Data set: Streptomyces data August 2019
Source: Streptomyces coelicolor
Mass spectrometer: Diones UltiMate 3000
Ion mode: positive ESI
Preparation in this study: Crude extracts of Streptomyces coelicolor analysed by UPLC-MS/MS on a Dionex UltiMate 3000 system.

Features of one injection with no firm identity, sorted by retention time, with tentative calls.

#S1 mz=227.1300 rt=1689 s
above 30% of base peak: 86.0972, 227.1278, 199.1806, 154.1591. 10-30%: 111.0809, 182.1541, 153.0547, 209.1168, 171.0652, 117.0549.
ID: By mass alone: 117.0549 C5H9O3+, 111.0809 C7H11O+, 86.0972 C5H12N+. Often a marker: 86.0972 (leucine or isoleucine immonium); isomers are possible.

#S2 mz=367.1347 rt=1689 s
above 30% of base peak: 130.0502 [C5H8NO3+], 238.0898 [C12H16NO2S+]. 10-30%: 204.1016 [C12H14NO2+], 84.0454 [C4H6NO+], 88.0401 [C3H6NO2+], 239.0860 [C11H15N2O2S+], 168.0481 [C8H10NOS+], 220.0795 [C12H14NOS+], 134.0602 [C8H8NO+], 222.0588 [C11H12NO2S+].
ID: Tentative composition C17H23N2O5S+. Class: Carboxylic acids and derivatives.

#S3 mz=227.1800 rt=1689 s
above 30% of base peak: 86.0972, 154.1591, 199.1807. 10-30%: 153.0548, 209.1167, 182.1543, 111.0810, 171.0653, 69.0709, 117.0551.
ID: By mass alone: 69.0709 C5H9+.

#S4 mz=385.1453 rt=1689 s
above 30% of base peak: 130.0501 [C5H8NO3+], 238.0897 [C12H16NO2S+], 204.1021 [C12H14NO2+]. 10-30%: 84.0453 [C4H6NO+], 88.0400 [C3H6NO2+], 134.0603 [C8H8NO+], 297.0917 [C13H17N2O4S+ loss of C4H8O2]. below 10%: 168.0479 [C8H10NOS+], 220.0795 [C12H14NOS+].
ID: C17H25N2O6S+; most likely C17H24N2O6S as [M+H]+. No structure assigned. Class: Carboxylic acids and derivatives.

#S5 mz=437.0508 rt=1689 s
above 30% of base peak: 274.0170 [C13H8NO4S+], 246.0221 [C12H8NO3S+]. 10-30%: 162.0216, 130.0503 [C5H8NO3+], 305.9904 [C13H8NO4S2+], 122.0275 [C3H8NO2S+]. below 10%: 289.9938 [C13H8NO3S2+], 164.0379 [C5H10NO3S+].
ID: C18H17N2O7S2+; most likely C18H16N2O7S2 as [M+H]+. No structure assigned. Class: Carboxylic acids and derivatives.

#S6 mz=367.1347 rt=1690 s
above 30% of base peak: 130.0501 [C5H8NO3+], 238.0896 [C12H16NO2S+], 204.1024 [C12H14NO2+]. 10-30%: 88.0401 [C3H6NO2+], 84.0453 [C4H6NO+], 168.0480 [C8H10NOS+], 134.0603 [C8H8NO+], 239.0849 [C11H15N2O2S+], 224.0817. below 10%: 220.0792 [C12H14NOS+].
ID: Tentative composition C17H23N2O5S+.

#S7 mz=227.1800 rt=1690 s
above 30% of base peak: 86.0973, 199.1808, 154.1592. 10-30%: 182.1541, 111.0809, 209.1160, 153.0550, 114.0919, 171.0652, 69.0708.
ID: By mass alone: 69.0708 C5H9+.

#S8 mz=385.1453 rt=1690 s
above 30% of base peak: 130.0502 [C5H8NO3+], 238.0897 [C12H16NO2S+], 204.1020 [C12H14NO2+]. 10-30%: 84.0452 [C4H6NO+], 88.0401 [C3H6NO2+], 297.0910 [C13H17N2O4S+ loss of C4H8O2]. below 10%: 134.0605 [C8H8NO+], 168.0482 [C8H10NOS+], 220.0798 [C12H14NOS+].
ID: C17H25N2O6S+; most likely C17H24N2O6S as [M+H]+. No structure assigned. Class: Carboxylic acids and derivatives.

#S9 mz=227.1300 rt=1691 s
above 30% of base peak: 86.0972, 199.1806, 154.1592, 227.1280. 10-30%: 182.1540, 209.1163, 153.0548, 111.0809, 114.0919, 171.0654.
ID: By mass alone: 111.0809 C7H11O+, 86.0972 C5H12N+. Often a marker: 86.0972 (leucine or isoleucine immonium); isomers are possible.

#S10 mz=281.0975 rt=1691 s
above 30% of base peak: 152.0530 [C8H10NS+], 150.0373 [C8H8NS+], 130.0500 [C5H8NO3+], 162.0220 [C5H8NO3S+]. 10-30%: 236.1280. below 10%: 88.0402 [C3H6NO2+], 94.0294 [C5H4NO+], 84.0452 [C4H6NO+].
ID: Tentative composition C13H17N2O3S+. A better scan would help confirm this.

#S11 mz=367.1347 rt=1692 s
above 30% of base peak: 130.0501 [C5H8NO3+], 238.0894 [C12H16NO2S+]. 10-30%: 84.0452 [C4H6NO+], 204.1022 [C12H14NO2+], 88.0402 [C3H6NO2+], 239.0865 [C11H15N2O2S+], 220.0805 [C12H14NOS+], 134.0608 [C8H8NO+]. below 10%: 168.0484 [C8H10NOS+], 194.0644 [C10H12NOS+].
ID: Tentative composition C17H23N2O5S+. Class: Carboxylic acids and derivatives.

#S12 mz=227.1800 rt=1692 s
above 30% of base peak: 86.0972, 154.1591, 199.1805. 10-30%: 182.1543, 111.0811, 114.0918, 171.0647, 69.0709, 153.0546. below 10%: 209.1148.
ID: By mass alone: 69.0709 C5H9+.

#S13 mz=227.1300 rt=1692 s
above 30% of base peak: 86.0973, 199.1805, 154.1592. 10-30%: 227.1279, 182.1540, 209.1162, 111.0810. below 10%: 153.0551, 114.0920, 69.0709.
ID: By mass alone: 111.0810 C7H11O+, 86.0973 C5H12N+, 69.0709 C5H9+. Often a marker: 86.0973 (leucine or isoleucine immonium); isomers are possible.

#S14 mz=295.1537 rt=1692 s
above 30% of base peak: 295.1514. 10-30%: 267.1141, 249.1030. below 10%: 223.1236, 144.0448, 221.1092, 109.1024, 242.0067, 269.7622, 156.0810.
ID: By mass alone: 156.0810 C11H10N+, 109.1024 C8H13+.

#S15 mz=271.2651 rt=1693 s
above 30% of base peak: 271.2632 [C17H35O2+ (precursor)], 112.0763, 57.0709 [C4H9+], 103.0760 [C5H11O2+]. 10-30%: 71.0865 [C5H11+], 140.0707, 117.0914 [C6H13O2+], 69.0708 [C5H9+], 85.1021 [C6H13+], 83.0864 [C6H11+].
ID: C17H35O2+; most likely C17H34O2 as [M+H]+. No structure assigned. Class: Fatty Acyls.
Possible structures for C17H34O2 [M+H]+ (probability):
  0.37 Methyl hexadecanoate, CCCCCCCCCCCCCCCC(=O)OC
  0.63 none of these

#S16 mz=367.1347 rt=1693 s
above 30% of base peak: 130.0501 [C5H8NO3+], 238.0899 [C12H16NO2S+], 204.1021 [C12H14NO2+]. 10-30%: 84.0451 [C4H6NO+], 88.0400 [C3H6NO2+], 168.0482 [C8H10NOS+], 239.0851 [C11H15N2O2S+]. below 10%: 224.0832, 220.0796 [C12H14NOS+], 134.0603 [C8H8NO+].
ID: Tentative composition C17H23N2O5S+. Class: Carboxylic acids and derivatives.

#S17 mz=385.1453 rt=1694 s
above 30% of base peak: 238.0897 [C12H16NO2S+], 130.0502 [C5H8NO3+], 204.1020 [C12H14NO2+]. 10-30%: 84.0452 [C4H6NO+], 88.0401 [C3H6NO2+], 297.0906 [C13H17N2O4S+ loss of C4H8O2], 134.0605 [C8H8NO+]. below 10%: 220.0793 [C12H14NOS+], 168.0480 [C8H10NOS+].
ID: C17H25N2O6S+; most likely C17H24N2O6S as [M+H]+. No structure assigned. Class: Carboxylic acids and derivatives.

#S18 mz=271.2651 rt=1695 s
above 30% of base peak: 271.2632 [C17H35O2+ (precursor)], 112.0762, 57.0710 [C4H9+], 103.0759 [C5H11O2+], 140.0708, 71.0865 [C5H11+]. 10-30%: 117.0914 [C6H13O2+], 69.0709 [C5H9+], 85.1019 [C6H13+], 83.0863 [C6H11+].
ID: C17H35O2+; most likely C17H34O2 as [M+H]+. No structure assigned. Class: Fatty Acyls.
Possible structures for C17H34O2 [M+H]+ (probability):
  0.37 Methyl hexadecanoate, CCCCCCCCCCCCCCCC(=O)OC
  0.63 none of these

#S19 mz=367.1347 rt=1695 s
above 30% of base peak: 130.0501 [C5H8NO3+], 238.0894 [C12H16NO2S+], 204.1023 [C12H14NO2+]. 10-30%: 84.0452 [C4H6NO+], 88.0400 [C3H6NO2+]. below 10%: 224.0813, 134.0602 [C8H8NO+], 168.0482 [C8H10NOS+], 239.0851 [C11H15N2O2S+], 91.8880.
ID: Tentative composition C17H23N2O5S+.

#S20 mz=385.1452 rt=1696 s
above 30% of base peak: 130.0502 [C5H8NO3+], 238.0900 [C12H16NO2S+], 204.1018 [C12H14NO2+]. 10-30%: 88.0401 [C3H6NO2+], 84.0452 [C4H6NO+], 297.0908 [C13H17N2O4S+ loss of C4H8O2], 134.0604 [C8H8NO+]. below 10%: 220.0802 [C12H14NOS+], 367.1315 [C17H23N2O5S+ loss of H2O].
ID: C17H25N2O6S+; most likely C17H24N2O6S as [M+H]+. No structure assigned. Class: Carboxylic acids and derivatives.

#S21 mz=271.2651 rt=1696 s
above 30% of base peak: 271.2633 [C17H35O2+ (precursor)], 112.0762, 57.0710 [C4H9+], 140.0707, 103.0759 [C5H11O2+]. 10-30%: 71.0865 [C5H11+], 69.0709 [C5H9+], 83.0865 [C6H11+], 117.0915 [C6H13O2+], 85.1020 [C6H13+].
ID: C17H35O2+; most likely C17H34O2 as [M+H]+. No structure assigned.
Possible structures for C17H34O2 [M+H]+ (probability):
  0.37 Methyl hexadecanoate, CCCCCCCCCCCCCCCC(=O)OC
  0.63 none of these

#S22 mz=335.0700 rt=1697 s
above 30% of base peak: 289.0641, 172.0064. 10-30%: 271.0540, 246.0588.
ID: Neutral losses: CH2O2 to 289.0641, CH2O2 + H2O to 271.0540. Tentative formulas, best first: C15H15N2O5S+ 0.30.

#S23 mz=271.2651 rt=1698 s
above 30% of base peak: 271.2632 [C17H35O2+ (precursor)], 112.0762, 140.0708, 57.0710 [C4H9+], 103.0760 [C5H11O2+], 71.0865 [C5H11+]. 10-30%: 117.0916 [C6H13O2+], 69.0709 [C5H9+], 83.0864 [C6H11+], 85.1019 [C6H13+].
ID: C17H35O2+; most likely C17H34O2 as [M+H]+. No structure assigned. Class: Fatty Acyls.
Possible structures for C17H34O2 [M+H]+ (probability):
  0.37 Methyl hexadecanoate, CCCCCCCCCCCCCCCC(=O)OC
  0.63 none of these

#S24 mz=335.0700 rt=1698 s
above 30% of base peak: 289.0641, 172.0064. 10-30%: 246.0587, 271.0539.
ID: Neutral losses: CH2O2 to 289.0641, CH2O2 + H2O to 271.0539. Tentative formulas, best first: C15H15N2O5S+ 0.23.

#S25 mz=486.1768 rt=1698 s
above 30% of base peak: 86.0608 [C4H8NO+], 170.0634 [C8H12NOS+], 255.1169. 10-30%: 118.0325 [C4H8NOS+], 152.0532 [C8H10NS+], 76.0224 [C2H6NS+], 238.0895 [C12H16NO2S+], 146.0276 [C5H8NO2S+], 237.1062 [C12H17N2OS+], 204.0690 [C8H14NO3S+].
ID: Tentative composition C21H32N3O6S2+.

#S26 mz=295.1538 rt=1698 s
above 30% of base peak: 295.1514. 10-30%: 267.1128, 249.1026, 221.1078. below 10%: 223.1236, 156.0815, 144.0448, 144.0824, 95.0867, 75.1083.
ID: By mass alone: 156.0815 C11H10N+, 95.0867 C7H11+.

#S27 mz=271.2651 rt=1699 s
above 30% of base peak: 271.2631 [C17H35O2+ (precursor)], 112.0762, 140.0708, 57.0710 [C4H9+], 103.0760 [C5H11O2+]. 10-30%: 71.0864 [C5H11+], 117.0914 [C6H13O2+], 69.0708 [C5H9+], 83.0864 [C6H11+], 85.1020 [C6H13+].
ID: C17H35O2+; most likely C17H34O2 as [M+H]+. No structure assigned.
Possible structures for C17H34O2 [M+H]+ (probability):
  0.36 Methyl hexadecanoate, CCCCCCCCCCCCCCCC(=O)OC
  0.64 none of these

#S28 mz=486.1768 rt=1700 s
above 30% of base peak: 86.0609 [C4H8NO+], 170.0634 [C8H12NOS+], 255.1163, 118.0326 [C4H8NOS+]. 10-30%: 237.1064 [C12H17N2OS+], 146.0273 [C5H8NO2S+], 76.0224 [C2H6NS+], 204.0694 [C8H14NO3S+], 144.0481 [C6H10NOS+], 69.0346 [C4H5O+].
ID: Tentative composition C21H32N3O6S2+.

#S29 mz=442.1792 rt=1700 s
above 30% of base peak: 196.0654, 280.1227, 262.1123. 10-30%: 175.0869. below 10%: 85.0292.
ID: Neutral losses: C6H12O6 to 262.1123. By mass alone: 85.0292 C4H5O2+.

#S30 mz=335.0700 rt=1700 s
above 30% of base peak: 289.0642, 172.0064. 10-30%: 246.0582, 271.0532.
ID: Neutral losses: CH2O2 to 289.0642, CH2O2 + H2O to 271.0532. Tentative formulas, best first: C15H15N2O5S+ 0.34.

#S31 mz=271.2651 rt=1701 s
above 30% of base peak: 112.0761, 271.2632 [C17H35O2+ (precursor)], 140.0706, 57.0710 [C4H9+], 103.0759 [C5H11O2+]. 10-30%: 71.0864 [C5H11+], 117.0914 [C6H13O2+], 69.0709 [C5H9+], 83.0864 [C6H11+], 85.1020 [C6H13+].
ID: C17H35O2+; most likely C17H34O2 as [M+H]+. No structure assigned. Class: Fatty Acyls.
Possible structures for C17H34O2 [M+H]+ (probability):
  0.36 Methyl hexadecanoate, CCCCCCCCCCCCCCCC(=O)OC
  0.64 none of these

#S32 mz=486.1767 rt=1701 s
above 30% of base peak: 86.0608 [C4H8NO+], 170.0634 [C8H12NOS+], 255.1161, 118.0326 [C4H8NOS+]. 10-30%: 146.0270 [C5H8NO2S+], 204.0683, 238.0894 [C12H16NO2S+], 152.0531 [C8H10NS+], 69.0344 [C4H5O+], 144.0477 [C6H10NOS+].
ID: Tentative composition C21H32N3O6S2+.

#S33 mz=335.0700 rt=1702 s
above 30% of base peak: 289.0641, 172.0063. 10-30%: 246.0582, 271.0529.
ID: Neutral losses: CH2O2 to 289.0641, CH2O2 + H2O to 271.0529. Tentative formulas, best first: C15H15N2O5S+ 0.30.

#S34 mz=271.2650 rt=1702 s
above 30% of base peak: 271.2632 [C17H35O2+ (precursor)], 112.0762, 140.0707, 57.0709 [C4H9+]. 10-30%: 103.0760 [C5H11O2+], 71.0865 [C5H11+], 69.0708 [C5H9+], 117.0914 [C6H13O2+], 83.0864 [C6H11+], 97.1020 [C7H13+].
ID: C17H35O2+; most likely C17H34O2 as [M+H]+. No structure assigned. Class: Fatty Acyls.
Possible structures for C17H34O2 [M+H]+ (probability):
  0.36 Methyl hexadecanoate, CCCCCCCCCCCCCCCC(=O)OC
  0.64 none of these
